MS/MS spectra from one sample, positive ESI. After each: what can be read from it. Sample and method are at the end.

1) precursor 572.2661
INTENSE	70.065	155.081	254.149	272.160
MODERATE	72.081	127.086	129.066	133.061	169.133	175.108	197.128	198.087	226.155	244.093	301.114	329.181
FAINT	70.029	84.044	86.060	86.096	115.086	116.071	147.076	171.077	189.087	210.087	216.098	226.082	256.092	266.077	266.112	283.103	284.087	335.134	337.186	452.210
By mass alone: 169.133 C9H17N2O+, 155.081 C7H11N2O2+, 129.066 C5H9N2O2+, 127.086 C6H11N2O+, 86.096 C5H12N+, 72.081 C4H10N+, 70.065 C4H8N+, 70.029 C3H4NO+. No confident formula. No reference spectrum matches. Observed at 143 s.

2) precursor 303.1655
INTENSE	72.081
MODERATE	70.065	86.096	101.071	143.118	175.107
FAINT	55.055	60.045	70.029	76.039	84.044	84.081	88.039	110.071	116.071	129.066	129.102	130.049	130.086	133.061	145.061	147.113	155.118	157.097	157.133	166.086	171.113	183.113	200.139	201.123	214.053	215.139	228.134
Likely formula C12H22N4O5 ([M+H]+, ion C12H23N4O5+). A better scan would help confirm this. Estimated probability 0.88. Observed at 134 s.

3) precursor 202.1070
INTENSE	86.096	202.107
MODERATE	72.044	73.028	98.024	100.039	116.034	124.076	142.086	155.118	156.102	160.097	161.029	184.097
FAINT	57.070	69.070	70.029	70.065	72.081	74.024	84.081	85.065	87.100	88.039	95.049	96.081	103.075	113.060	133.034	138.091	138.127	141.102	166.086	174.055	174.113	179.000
Mass differences fit H2O to 184.097, C2H2O to 160.097, CH2O2 to 156.102, C2H4O2 to 142.086. [M+H-H2O]+ of C9H17NO5; best candidate, uncertain: pantothenic acid, CC(C)(CO)C(O)C(=O)NCCC(=O)O. Estimated probability 0.57. Observed at 143 s.
Ranked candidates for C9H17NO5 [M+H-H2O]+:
pantothenic acid, CC(C)(CO)C(O)C(=O)NCCC(=O)O, p=57%
none of these, p=43%

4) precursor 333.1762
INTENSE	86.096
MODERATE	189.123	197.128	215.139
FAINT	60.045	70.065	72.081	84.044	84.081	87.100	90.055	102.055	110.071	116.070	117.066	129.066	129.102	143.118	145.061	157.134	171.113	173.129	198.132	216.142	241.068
By mass alone: 145.061 C5H9N2O3+, 90.055 C3H8NO2+, 86.096 C5H12N+. No confident formula. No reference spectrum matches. Observed at 140 s.

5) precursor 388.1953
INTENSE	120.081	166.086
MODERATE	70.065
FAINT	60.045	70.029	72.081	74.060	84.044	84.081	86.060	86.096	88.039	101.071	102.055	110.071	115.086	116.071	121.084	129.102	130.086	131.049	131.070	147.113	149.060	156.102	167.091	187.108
By mass alone: 120.081 C8H10N+, 116.071 C5H10NO2+, 86.096 C5H12N+, 84.081 C5H10N+, 72.081 C4H10N+, 70.065 C4H8N+. Formula candidates: C18H30NO8+ 0.81. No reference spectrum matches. Observed at 134 s.

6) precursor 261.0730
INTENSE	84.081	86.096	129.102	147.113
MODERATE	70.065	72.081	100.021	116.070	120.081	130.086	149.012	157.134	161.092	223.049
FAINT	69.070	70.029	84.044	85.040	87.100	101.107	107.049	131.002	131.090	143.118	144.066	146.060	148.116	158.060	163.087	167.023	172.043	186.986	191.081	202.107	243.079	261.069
By mass alone: 130.086 C6H12NO2+, 129.102 C6H13N2O+, 116.070 C5H10NO2+, 86.096 C5H12N+, 84.081 C5H10N+, 72.081 C4H10N+, 70.065 C4H8N+, 70.029 C3H4NO+. No confident formula. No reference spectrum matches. Observed at 132 s.

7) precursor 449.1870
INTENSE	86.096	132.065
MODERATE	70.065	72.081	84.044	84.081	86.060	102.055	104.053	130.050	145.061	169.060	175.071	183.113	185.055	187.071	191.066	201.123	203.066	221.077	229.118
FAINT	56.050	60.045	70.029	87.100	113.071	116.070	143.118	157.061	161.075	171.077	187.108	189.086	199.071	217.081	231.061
Tentative composition C17H29N4O10+. A better scan would help confirm this. Estimated probability 0.52. Observed at 133 s.

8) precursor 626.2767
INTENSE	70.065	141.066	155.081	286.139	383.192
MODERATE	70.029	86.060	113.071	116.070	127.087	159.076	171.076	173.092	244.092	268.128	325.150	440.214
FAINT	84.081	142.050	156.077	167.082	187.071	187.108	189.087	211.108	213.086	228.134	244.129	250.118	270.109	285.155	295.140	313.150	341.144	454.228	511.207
By mass alone: 173.092 C7H13N2O3+, 159.076 C6H11N2O3+, 155.081 C7H11N2O2+, 141.066 C6H9N2O2+, 127.087 C6H11N2O+, 116.070 C5H10NO2+, 86.060 C4H8NO+, 70.065 C4H8N+. No confident formula. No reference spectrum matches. Observed at 141 s.

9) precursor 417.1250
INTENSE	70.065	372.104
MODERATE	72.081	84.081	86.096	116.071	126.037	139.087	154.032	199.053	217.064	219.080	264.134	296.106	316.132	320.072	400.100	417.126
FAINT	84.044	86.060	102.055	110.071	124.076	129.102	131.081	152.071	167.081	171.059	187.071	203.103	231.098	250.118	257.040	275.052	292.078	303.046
Mass differences fit NH3 to 400.100, CH3NO to 372.104. Assigned ions: 400.100 C16H22N3O5S2+, 372.104 C15H22N3O4S2+, 296.106 C13H18N3O3S+, 126.037 C6H8NS+, 86.096 C5H12N+, 70.065 C4H8N+. Likely formula C16H24N4O5S2 ([M+H]+, ion C16H25N4O5S2+). Estimated probability 0.79. Observed at 138 s.
Ranked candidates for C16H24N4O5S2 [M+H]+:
NC1CSSCC(C(=O)O)NC(=O)C2CCCN2C(=O)C2CCCN2C1=O (in silico), p=12%
none of these, p=88%

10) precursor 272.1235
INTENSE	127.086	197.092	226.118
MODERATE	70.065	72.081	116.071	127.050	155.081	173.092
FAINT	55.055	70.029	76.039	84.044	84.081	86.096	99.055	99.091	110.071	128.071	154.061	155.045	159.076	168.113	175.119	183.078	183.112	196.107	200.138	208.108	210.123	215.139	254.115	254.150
Mass differences fit CH2O2 to 226.118, C2H5NO2 to 197.092. Fragment formulas: 226.118 C10H16N3O3+, 197.092 C9H13N2O3+, 127.086 C6H11N2O+. Likely formula C11H17N3O5 ([M+H]+, ion C11H18N3O5+). Estimated probability 0.75. Observed at 134 s.
Ranked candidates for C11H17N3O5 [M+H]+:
CC(C)C1N=C(O)C(CC(=O)NCC(=O)O)N=C1O (in silico), p=17%
none of these, p=83%

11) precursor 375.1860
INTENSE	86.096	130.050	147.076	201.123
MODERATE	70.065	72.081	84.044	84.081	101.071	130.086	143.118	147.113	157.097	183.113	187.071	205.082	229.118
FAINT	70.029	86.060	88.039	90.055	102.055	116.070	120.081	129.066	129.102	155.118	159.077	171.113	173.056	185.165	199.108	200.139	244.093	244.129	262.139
[M+H]+ of C15H26N4O7; a weak lead is Leu-Asp-Gln, CC(C)CC(N)C(=O)NC(CC(=O)O)C(=O)NC(CCC(N)=O)C(=O)O or something close to it. Estimated probability 0.50. Observed at 136 s.

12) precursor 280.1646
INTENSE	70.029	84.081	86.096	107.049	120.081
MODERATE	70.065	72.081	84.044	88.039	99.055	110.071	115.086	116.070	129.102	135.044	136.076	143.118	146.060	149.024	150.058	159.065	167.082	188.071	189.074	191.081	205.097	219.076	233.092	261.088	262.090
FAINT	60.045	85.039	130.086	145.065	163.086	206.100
Tentative composition C14H22N3O3+. Likely class: Carboxylic acids and derivatives. Estimated probability 0.68. Observed at 137 s.

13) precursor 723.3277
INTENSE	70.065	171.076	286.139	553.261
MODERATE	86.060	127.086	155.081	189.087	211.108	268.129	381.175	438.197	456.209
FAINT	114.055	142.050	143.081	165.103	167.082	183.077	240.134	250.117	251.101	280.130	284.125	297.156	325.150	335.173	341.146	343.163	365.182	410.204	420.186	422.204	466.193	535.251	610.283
Likely formula C31H46N8O12 ([M+H]+, ion C31H47N8O12+). Likely class: Carboxylic acids and derivatives. Estimated probability 0.89. Observed at 136 s.
Ranked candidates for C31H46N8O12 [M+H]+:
O=C(O)CNC(=O)C1CC(O)CN1C(=O)C1CCCN1C(=O)CNC(=O)C1CC(O)CN1C(=O)C1CCCN1C(=O)CNC(=O)C1CC(O)CN1 (in silico), p=16%
none of these, p=84%

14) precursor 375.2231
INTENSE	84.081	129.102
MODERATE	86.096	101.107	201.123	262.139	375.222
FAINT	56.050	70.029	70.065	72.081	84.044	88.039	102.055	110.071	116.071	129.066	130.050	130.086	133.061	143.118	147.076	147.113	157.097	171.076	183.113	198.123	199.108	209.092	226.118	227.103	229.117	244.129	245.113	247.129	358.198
Likely formula C16H30N4O6 ([M+H]+, ion C16H31N4O6+). Estimated probability 0.96. Observed at 141 s.
Ranked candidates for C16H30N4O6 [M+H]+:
isoleucylaspartyllysine, CCC(C)C(N)C(=O)NC(CC(=O)O)C(=O)NC(CCCCN)C(=O)O, p=24%
leucylaspartyllysine, CC(C)CC(N)C(=O)NC(CC(=O)O)C(=O)NC(CCCCN)C(=O)O, p=7%
none of these, p=69%

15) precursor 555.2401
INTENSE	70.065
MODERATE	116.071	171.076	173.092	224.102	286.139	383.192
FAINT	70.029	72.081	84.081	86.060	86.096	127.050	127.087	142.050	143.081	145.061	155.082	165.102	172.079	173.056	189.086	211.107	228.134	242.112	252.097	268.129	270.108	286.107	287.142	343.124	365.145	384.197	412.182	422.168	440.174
By mass alone: 173.092 C7H13N2O3+, 171.076 C7H11N2O3+, 155.082 C7H11N2O2+, 145.061 C5H9N2O3+, 127.050 C5H7N2O2+, 116.071 C5H10NO2+, 86.060 C4H8NO+, 70.065 C4H8N+. No confident formula. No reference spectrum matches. Observed at 139 s.

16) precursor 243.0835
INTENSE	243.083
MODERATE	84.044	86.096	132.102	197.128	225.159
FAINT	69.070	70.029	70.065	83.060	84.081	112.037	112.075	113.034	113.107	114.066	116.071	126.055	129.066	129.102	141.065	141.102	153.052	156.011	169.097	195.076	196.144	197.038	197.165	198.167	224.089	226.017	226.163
By mass alone: 169.097 C8H13N2O2+, 84.081 C5H10N+, 84.044 C4H6NO+, 83.060 C4H7N2+, 70.065 C4H8N+. No confident formula. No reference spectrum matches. Observed at 143 s.

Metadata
Organism: Nasua nasua
MS platform: Q Exactive
Study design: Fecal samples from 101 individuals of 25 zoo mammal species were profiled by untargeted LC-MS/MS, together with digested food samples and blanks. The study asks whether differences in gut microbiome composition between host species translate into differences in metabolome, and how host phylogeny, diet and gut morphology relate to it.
Method: LC-MS/MS, Q Exactive, DDA
Material: feces
Extract: 50% methanol
Data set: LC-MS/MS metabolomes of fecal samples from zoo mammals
